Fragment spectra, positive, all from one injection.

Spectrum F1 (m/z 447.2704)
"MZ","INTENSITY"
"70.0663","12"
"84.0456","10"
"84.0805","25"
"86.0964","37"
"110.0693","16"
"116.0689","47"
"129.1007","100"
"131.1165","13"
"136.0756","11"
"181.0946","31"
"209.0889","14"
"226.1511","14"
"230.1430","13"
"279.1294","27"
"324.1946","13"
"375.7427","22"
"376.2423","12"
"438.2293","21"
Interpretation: By mass alone: 86.0964 C5H12N+, 84.0805 C5H10N+. Commonly read as 86.0964 (leucine or isoleucine immonium), 84.0805 (lysine or pipecolate immonium), though other structures fit. Retention 3.4 min.

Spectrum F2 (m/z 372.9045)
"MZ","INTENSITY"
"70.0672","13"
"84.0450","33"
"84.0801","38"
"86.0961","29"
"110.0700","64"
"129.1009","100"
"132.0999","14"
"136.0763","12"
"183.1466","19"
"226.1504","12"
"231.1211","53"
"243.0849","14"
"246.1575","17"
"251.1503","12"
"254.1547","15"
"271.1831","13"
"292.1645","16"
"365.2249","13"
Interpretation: By mass alone: 136.0763 C8H10NO+, 86.0961 C5H12N+, 84.0801 C5H10N+, 84.0450 C4H6NO+. Commonly read as 86.0961 (leucine or isoleucine immonium), 84.0801 (lysine or pipecolate immonium), 84.0450 (glutamate or glutamine fragment), though other structures fit. Retention 3.4 min.

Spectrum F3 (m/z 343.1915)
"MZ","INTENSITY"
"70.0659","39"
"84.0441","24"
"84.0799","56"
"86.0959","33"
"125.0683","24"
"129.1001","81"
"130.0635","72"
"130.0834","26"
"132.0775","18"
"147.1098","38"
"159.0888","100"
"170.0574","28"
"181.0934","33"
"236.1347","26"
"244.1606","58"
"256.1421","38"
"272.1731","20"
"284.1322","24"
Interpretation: By mass alone: 86.0959 C5H12N+, 84.0799 C5H10N+, 84.0441 C4H6NO+, 70.0659 C4H8N+. Commonly read as 86.0959 (leucine or isoleucine immonium), 84.0799 (lysine or pipecolate immonium), 84.0441 (glutamate or glutamine fragment), though other structures fit. Retention 3.5 min.

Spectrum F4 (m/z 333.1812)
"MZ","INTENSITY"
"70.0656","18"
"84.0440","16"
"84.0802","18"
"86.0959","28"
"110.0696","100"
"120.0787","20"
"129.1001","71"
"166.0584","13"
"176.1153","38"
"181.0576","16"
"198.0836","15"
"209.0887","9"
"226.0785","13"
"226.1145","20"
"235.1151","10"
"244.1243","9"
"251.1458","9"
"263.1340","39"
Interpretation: Best ion formula, uncertain: C18H25N2O4+. This scan alone may not settle the call. Retention 3.5 min.

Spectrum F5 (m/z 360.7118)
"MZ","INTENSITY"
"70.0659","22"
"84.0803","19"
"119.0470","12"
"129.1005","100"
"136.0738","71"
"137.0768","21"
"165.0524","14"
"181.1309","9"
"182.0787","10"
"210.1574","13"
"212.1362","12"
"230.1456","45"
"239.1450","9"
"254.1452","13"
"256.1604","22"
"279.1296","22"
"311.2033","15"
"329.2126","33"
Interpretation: By mass alone: 84.0803 C5H10N+, 70.0659 C4H8N+. Commonly read as 84.0803 (lysine or pipecolate immonium), 70.0659 (proline immonium), though other structures fit. Retention 3.5 min.

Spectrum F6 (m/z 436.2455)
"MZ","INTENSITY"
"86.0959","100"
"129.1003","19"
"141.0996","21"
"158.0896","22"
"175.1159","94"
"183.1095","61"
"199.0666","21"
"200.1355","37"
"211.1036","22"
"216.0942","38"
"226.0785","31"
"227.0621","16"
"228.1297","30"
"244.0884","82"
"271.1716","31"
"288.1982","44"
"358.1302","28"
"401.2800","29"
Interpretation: By mass alone: 86.0959 C5H12N+. Commonly read as 86.0959 (leucine or isoleucine immonium), though other structures fit. Retention 3.5 min.

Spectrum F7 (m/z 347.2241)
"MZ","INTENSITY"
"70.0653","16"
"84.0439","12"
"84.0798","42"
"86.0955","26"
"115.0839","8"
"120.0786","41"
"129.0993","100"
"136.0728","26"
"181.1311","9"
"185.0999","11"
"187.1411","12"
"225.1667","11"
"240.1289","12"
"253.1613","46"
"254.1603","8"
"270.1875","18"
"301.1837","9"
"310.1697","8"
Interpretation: By mass alone: 86.0955 C5H12N+, 84.0798 C5H10N+, 84.0439 C4H6NO+, 70.0653 C4H8N+. Commonly read as 86.0955 (leucine or isoleucine immonium), 84.0798 (lysine or pipecolate immonium), 70.0653 (proline immonium), though other structures fit. Retention 3.5 min.

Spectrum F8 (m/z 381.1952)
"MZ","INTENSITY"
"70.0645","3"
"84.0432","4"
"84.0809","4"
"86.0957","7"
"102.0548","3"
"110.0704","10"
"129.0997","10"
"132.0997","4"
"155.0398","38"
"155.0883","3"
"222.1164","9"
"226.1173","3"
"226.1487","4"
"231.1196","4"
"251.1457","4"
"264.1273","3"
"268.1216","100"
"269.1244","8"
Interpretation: By mass alone: 110.0704 C5H8N3+, 86.0957 C5H12N+. Retention 3.5 min.

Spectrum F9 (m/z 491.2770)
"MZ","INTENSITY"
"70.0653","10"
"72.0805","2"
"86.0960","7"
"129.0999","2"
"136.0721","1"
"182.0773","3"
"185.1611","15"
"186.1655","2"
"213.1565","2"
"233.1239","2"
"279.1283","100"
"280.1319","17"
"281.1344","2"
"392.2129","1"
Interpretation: By mass alone: 86.0960 C5H12N+, 70.0653 C4H8N+. Retention 3.6 min.

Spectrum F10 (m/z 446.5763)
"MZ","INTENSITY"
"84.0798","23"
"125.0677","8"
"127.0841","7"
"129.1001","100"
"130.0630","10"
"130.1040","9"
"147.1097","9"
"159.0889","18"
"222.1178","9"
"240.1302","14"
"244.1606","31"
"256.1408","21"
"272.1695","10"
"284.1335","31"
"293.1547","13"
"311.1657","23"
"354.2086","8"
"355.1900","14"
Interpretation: By mass alone: 84.0798 C5H10N+. Commonly read as 84.0798 (lysine or pipecolate immonium), though other structures fit. Retention 3.6 min.

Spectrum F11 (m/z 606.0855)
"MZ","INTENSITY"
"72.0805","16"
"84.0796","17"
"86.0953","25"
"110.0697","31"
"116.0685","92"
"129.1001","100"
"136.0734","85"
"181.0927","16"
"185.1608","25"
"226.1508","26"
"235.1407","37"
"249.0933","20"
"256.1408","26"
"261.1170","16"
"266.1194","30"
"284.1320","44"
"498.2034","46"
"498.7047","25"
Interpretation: By mass alone: 72.0805 C4H10N+. Retention 3.6 min.

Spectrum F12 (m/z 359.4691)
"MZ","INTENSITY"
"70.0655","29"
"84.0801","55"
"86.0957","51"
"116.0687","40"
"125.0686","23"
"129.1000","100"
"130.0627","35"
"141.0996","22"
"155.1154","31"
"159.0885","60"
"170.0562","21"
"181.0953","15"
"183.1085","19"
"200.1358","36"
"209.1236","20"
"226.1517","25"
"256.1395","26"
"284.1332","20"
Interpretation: By mass alone: 86.0957 C5H12N+, 84.0801 C5H10N+, 70.0655 C4H8N+. Commonly read as 86.0957 (leucine or isoleucine immonium), 84.0801 (lysine or pipecolate immonium), 70.0655 (proline immonium), though other structures fit. Retention 3.6 min.

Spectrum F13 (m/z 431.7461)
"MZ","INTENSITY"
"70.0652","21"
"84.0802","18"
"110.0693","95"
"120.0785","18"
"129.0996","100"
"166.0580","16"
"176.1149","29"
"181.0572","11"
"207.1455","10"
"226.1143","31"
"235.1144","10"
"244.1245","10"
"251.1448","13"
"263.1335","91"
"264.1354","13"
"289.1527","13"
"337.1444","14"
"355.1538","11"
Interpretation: By mass alone: 84.0802 C5H10N+, 70.0652 C4H8N+. Commonly read as 84.0802 (lysine or pipecolate immonium), 70.0652 (proline immonium), though other structures fit. Retention 3.6 min.

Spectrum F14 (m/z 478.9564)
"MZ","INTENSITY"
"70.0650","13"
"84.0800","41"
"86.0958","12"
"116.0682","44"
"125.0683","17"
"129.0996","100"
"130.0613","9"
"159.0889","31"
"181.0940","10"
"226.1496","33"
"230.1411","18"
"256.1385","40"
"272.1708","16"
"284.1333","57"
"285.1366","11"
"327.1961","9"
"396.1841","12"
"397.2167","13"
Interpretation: By mass alone: 86.0958 C5H12N+, 84.0800 C5H10N+, 70.0650 C4H8N+. Commonly read as 84.0800 (lysine or pipecolate immonium), though other structures fit. Retention 3.6 min.

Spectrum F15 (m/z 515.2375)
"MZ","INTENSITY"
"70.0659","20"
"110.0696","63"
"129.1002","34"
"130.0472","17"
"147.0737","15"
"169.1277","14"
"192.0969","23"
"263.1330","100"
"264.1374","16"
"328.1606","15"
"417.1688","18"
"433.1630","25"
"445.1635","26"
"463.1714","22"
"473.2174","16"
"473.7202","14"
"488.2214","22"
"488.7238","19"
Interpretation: By mass alone: 70.0659 C4H8N+. Commonly read as 70.0659 (proline immonium), though other structures fit. Retention 3.6 min.

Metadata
Source given for the study: food metagenome
Instrument: maXis
Material: food and beverage
Method: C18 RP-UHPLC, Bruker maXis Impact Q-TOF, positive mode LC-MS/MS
Extract: ethanol
Title: Global Foodomics dataset 3500
Keywords: food
